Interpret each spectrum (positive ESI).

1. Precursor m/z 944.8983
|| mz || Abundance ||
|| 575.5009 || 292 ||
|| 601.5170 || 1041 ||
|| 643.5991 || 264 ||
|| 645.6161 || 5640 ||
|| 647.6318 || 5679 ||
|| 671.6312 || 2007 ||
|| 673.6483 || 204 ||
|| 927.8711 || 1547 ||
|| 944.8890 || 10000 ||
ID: Precursor loses NH3 to 927.8711. Formula: undetermined. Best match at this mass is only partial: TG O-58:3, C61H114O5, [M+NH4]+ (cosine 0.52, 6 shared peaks). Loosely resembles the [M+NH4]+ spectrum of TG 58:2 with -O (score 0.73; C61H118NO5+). tR 688 s.

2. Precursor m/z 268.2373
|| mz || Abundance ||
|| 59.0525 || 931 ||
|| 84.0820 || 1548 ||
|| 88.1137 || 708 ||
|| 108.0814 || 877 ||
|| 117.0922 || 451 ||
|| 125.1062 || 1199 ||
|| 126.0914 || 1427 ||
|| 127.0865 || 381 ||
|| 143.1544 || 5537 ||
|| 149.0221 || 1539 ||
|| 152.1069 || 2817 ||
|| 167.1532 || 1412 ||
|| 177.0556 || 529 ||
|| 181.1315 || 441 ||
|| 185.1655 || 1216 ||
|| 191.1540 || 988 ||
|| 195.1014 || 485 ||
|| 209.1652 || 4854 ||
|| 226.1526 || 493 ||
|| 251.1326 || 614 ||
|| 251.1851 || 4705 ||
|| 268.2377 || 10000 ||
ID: Precursor loses C3H9N to 209.1652. Low-mass fragments fit 143.1544 C8H19N2+, 108.0814 C7H10N+. Formula: undetermined. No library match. tR 824 s.

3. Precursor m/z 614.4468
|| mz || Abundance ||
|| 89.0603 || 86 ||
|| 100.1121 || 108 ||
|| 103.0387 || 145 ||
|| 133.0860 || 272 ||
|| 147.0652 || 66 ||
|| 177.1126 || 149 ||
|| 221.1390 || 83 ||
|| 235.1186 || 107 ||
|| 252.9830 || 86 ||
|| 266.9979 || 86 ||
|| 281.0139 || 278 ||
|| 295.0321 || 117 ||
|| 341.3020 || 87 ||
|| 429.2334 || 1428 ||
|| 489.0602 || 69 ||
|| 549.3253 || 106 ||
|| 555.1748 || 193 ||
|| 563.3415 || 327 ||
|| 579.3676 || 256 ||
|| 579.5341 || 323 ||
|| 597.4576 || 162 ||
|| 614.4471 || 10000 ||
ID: Tentatively CCCCCCCCCCCCOCCOCCOCCOCCOCCOCCOCCOCCOCC(=O)O or a related isomer (C30H60O11, [M+NH4]+). Likely class: Carboxylic acids and derivatives. tR 791 s.
Chance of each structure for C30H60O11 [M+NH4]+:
- CCCCCCCCCCCCOCCOCCOCCOCCOCCOCCOCCOCCOCC(=O)O 27%
- CCCCCCCCOCCOCCOCCOCCOCCOCCOCCOCCOCC(=O)OC(C)(C)C 19%
- none of these 54%

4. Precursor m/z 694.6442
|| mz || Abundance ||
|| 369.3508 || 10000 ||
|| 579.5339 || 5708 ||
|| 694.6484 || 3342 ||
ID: Tentatively the lipid CE 20:2 (C47H80O2, [M+NH4]+). tR 658 s.

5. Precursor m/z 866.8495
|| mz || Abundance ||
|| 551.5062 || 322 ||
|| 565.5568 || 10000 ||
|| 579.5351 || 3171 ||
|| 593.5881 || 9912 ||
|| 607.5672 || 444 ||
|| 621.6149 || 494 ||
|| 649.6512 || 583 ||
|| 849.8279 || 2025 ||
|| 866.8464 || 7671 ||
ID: Precursor loses NH3 to 849.8279. Formula: undetermined. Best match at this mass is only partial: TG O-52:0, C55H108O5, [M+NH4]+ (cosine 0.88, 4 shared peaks). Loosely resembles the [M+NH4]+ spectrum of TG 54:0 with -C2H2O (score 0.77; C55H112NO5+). tR 683 s.

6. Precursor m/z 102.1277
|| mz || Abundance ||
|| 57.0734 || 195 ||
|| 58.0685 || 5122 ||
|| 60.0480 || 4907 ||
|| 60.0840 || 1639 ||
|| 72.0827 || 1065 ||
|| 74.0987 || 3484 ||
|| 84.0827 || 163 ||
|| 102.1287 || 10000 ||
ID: Tentative composition C6H16N+. Much of the strong signal is not assigned to this ion. tR 670 s.

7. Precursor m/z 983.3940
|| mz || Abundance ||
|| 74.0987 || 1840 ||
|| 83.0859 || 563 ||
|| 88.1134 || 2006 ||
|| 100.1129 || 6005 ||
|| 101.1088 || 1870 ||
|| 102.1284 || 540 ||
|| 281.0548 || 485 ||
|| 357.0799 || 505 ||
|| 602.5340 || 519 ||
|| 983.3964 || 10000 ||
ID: Low-mass fragments fit 102.1284 C6H16N+, 100.1129 C6H14N+, 83.0859 C6H11+. Formula: undetermined. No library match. tR 626 s.

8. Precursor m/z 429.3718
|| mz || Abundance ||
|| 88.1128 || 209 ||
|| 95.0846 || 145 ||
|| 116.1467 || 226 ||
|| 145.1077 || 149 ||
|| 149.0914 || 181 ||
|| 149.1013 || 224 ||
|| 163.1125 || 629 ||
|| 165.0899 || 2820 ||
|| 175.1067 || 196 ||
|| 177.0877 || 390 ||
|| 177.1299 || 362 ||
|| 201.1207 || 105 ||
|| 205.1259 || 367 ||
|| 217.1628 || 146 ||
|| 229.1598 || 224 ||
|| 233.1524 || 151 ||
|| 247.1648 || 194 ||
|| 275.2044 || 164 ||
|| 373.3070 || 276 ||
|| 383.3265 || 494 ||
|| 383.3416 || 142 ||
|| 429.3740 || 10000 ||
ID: Low-mass fragments fit 163.1125 C11H15O+, 149.0914 C5H13N2O3+, 145.1077 C5H13N4O+, 88.1128 C5H14N+. Formula: undetermined. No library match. tR 645 s.

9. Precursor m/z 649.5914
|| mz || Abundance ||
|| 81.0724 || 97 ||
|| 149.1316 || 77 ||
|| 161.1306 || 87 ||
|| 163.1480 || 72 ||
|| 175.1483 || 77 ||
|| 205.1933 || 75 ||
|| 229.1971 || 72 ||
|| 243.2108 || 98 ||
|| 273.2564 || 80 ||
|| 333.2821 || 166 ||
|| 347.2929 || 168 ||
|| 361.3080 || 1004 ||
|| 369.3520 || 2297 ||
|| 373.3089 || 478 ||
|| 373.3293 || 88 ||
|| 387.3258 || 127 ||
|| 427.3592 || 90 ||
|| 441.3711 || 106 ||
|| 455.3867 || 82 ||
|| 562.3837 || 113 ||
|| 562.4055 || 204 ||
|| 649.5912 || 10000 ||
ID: Tentatively the lipid CE 18:2 (C45H76O2, [M+H]+). tR 640 s.

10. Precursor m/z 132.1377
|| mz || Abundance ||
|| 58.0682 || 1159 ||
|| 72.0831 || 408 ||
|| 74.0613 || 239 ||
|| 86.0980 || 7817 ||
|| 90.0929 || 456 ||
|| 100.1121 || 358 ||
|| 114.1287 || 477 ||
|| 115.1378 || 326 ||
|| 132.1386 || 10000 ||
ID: Tentative composition C7H18NO+. A better scan would help confirm this. tR 671 s.

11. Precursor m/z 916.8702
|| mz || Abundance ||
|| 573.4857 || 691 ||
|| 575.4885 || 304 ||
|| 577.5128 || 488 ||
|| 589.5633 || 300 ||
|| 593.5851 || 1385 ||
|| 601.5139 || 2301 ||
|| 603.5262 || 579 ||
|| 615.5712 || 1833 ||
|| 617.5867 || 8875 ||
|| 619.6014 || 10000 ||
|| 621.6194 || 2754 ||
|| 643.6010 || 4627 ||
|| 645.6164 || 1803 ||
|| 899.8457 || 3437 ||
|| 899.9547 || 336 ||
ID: Precursor loses NH3 to 899.8457. Tentative composition C59H114NO5+. tR 674 s.

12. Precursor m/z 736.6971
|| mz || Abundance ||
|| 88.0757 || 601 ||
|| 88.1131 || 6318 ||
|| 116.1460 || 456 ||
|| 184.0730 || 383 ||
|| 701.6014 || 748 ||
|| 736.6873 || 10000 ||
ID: Low-mass fragments fit 88.1131 C5H14N+, 88.0757 C4H10NO+. Tentative formulas, best first: C50H90NO2+ (44% of fragment height). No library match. tR 638 s.

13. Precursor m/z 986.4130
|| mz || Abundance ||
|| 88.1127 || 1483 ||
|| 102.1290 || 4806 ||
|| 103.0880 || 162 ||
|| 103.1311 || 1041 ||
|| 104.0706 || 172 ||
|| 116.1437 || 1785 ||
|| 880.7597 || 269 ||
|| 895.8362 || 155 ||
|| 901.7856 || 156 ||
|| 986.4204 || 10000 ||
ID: Low-mass fragments fit 116.1437 C7H18N+, 88.1127 C5H14N+. Formula: undetermined. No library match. tR 626 s.

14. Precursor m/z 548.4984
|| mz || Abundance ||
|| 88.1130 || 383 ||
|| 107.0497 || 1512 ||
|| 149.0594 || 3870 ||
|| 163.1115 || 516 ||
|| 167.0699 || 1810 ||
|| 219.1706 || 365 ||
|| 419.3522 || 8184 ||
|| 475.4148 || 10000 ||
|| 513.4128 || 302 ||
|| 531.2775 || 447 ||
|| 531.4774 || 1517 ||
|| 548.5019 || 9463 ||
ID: [M+NH4]+ of C35H62O3; probably Irganox 1076, CCCCCCCCCCCCCCCCCCOC(=O)CCc1cc(C(C)(C)C)c(O)c(C(C)(C)C)c1 or a near isomer. Likely class: Fatty Acyls. tR 705 s.
Chance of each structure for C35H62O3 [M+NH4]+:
- Irganox 1076, CCCCCCCCCCCCCCCCCCOC(=O)CCc1cc(C(C)(C)C)c(O)c(C(C)(C)C)c1 39%
- octadecyl 3-(2,3-ditert-butyl-4-hydroxyphenyl)propanoate, CCCCCCCCCCCCCCCCCCOC(=O)CCc1ccc(O)c(C(C)(C)C)c1C(C)(C)C 3%
- none of these 58%

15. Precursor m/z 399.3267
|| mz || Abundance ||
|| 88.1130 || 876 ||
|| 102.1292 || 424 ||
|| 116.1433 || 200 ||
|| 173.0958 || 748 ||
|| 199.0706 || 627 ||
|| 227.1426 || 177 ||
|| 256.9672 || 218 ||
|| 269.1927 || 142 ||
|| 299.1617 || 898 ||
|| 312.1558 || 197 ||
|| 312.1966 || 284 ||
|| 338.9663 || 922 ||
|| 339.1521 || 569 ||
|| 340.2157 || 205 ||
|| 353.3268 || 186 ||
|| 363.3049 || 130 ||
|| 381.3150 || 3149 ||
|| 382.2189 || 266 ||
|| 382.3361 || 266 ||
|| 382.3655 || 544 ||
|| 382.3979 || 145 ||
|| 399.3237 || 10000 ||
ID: Precursor loses H2O to 381.3150. Tentative composition C27H43O2+. tR 776 s.

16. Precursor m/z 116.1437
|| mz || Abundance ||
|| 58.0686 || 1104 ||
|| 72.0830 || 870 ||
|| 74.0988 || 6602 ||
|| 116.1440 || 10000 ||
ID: Tentative composition C7H18N+. tR 678 s.

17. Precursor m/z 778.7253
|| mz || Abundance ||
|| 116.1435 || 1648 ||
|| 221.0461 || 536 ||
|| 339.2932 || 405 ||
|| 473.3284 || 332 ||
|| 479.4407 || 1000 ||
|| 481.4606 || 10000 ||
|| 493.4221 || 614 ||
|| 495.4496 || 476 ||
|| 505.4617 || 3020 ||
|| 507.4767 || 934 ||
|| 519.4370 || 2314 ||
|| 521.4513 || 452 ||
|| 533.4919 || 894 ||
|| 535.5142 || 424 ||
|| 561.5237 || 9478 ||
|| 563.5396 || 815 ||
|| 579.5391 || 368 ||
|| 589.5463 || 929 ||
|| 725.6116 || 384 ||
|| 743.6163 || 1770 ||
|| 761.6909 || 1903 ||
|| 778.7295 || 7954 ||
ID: Tentative composition C49H96NO5+. tR 615 s.

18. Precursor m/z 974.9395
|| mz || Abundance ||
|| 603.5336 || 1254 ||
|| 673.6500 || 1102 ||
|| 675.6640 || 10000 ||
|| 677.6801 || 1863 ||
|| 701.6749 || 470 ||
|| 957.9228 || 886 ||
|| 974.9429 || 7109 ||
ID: Tentative composition C63H124NO5+. tR 723 s.

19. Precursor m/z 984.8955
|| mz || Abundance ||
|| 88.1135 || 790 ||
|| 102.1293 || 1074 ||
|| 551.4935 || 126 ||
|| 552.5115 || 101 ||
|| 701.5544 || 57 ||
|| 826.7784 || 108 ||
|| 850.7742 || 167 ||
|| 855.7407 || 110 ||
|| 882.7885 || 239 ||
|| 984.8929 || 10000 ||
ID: Tentative composition C63H118NO6+. tR 629 s.

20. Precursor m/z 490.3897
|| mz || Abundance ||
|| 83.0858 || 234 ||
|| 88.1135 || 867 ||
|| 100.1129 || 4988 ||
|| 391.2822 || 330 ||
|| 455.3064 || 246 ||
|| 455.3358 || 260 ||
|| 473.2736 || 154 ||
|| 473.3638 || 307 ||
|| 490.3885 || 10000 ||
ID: Tentative composition C30H52NO4+. This spectrum alone may not be enough to confirm it. tR 797 s.

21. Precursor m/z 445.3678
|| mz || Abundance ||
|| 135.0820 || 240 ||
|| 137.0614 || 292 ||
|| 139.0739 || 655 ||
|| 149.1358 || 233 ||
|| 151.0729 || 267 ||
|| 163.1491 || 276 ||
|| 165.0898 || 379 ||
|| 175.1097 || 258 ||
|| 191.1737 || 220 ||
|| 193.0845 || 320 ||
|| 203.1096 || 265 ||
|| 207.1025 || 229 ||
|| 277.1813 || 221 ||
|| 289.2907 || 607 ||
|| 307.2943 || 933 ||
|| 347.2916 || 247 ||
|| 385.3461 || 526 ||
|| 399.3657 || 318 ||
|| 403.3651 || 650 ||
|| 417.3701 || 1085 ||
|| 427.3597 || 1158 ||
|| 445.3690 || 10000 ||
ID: Precursor loses H2O to 427.3597, C2H4O2 to 385.3461. Low-mass fragments fit 163.1491 C12H19+. Formula: undetermined. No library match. tR 604 s.

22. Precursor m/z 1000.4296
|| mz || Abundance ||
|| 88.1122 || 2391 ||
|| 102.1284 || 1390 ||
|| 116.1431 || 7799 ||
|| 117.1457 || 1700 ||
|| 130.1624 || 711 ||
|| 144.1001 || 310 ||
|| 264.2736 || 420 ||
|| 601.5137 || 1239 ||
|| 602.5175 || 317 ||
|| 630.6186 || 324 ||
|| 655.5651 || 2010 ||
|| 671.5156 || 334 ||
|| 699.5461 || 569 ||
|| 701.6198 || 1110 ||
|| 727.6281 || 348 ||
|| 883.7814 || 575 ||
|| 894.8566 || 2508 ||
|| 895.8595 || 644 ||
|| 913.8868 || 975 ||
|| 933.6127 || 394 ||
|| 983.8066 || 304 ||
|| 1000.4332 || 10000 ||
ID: Low-mass fragments fit 116.1431 C7H18N+, 102.1284 C6H16N+, 88.1122 C5H14N+. Formula: undetermined. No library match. tR 627 s.

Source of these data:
Sample origin: Homo sapiens
Clinical group: Sudden Infant Death Syndrome
Material: postmortem serum
Method: positive mode
Project: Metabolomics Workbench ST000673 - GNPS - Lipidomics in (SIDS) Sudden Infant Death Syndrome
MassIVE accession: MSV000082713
